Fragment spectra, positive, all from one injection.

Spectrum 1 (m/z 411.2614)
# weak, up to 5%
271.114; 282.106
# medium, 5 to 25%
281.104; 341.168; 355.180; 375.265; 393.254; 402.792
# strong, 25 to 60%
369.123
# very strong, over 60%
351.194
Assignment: Tentative formulas, best first: C25H35N2O3+ (score 0.37, explains 24%). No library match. Eluted at 18.7 min.

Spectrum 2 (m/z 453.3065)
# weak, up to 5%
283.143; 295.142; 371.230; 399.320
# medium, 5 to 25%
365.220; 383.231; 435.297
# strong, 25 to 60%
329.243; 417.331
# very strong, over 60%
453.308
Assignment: Neutral losses: H2O to 435.297, HCl to 417.331. No confident formula. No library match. Eluted at 20.2 min.

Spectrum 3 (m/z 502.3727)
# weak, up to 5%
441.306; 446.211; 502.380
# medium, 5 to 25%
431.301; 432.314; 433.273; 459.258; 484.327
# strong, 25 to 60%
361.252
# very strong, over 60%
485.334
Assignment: No confident formula. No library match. Eluted at 21.1 min.

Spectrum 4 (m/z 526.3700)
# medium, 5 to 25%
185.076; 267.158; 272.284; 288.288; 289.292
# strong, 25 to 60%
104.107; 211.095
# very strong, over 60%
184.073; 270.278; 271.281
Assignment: Low-mass fragments fit 104.107 C5H14NO+. No confident formula. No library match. Eluted at 21.5 min.

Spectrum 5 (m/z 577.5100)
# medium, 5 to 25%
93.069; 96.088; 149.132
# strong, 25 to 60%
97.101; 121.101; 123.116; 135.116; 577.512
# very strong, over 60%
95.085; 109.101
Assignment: Low-mass fragments fit 149.132 C11H17+, 135.116 C10H15+, 123.116 C9H15+, 121.101 C9H13+, 109.101 C8H13+, 97.101 C7H13+, 95.085 C7H11+, 93.069 C7H9+. No confident formula. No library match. Eluted at 24.7 min.

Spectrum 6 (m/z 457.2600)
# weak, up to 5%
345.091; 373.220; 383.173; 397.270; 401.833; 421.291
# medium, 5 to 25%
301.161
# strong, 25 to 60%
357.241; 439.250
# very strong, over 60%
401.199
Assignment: Neutral losses: H2O to 439.250, C4H8 to 401.199. No confident formula. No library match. Eluted at 25.5 min.

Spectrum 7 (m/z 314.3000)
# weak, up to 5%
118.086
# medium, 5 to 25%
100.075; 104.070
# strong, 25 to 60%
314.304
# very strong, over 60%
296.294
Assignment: Low-mass fragments fit 104.070 C4H10NO2+, 100.075 C5H10NO+. No confident formula. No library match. Eluted at 25.8 min.

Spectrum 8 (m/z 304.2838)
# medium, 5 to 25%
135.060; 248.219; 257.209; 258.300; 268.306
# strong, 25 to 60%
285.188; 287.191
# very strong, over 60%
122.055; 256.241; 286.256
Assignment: The ion is C17H38NO3+. A better scan would help confirm this. Much of the strong signal is not assigned to this ion. Eluted at 27.0 min.

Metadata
Sample origin: Homo sapiens
Mass spectrometer: LTQ Orbitrap Velos
Preparation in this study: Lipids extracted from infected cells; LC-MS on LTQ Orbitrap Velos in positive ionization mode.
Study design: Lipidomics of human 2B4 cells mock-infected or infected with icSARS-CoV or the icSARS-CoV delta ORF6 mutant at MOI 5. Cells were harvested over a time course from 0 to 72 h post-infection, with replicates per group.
Sample metadata: strain: 2B4; method: lipidomics, positive ionization, LTQ Orbitrap Velos; material: cells; treatment: icSARS-CoV delta ORF6 mutant infection; time: 72 h post-infection; dose: MOI 5
Data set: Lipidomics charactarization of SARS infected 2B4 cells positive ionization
